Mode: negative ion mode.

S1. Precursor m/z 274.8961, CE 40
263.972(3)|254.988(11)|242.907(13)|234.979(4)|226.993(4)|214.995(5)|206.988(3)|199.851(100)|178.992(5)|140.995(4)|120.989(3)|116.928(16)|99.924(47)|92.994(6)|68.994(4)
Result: Reads as inorganic or metal-containing ion. (p = 0.80). tR 215 s.

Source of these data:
Organism: Mus musculus
MS platform: Thermo Q Exactive Plus Orbitrap
Run details: genotype: Fgf21 floxed control (wild type); treatment: sham surgery (control); method: negative ion mode, reversed phase C18; material: heart; time: 8 weeks post-surgery; surgery: Sham
Dataset: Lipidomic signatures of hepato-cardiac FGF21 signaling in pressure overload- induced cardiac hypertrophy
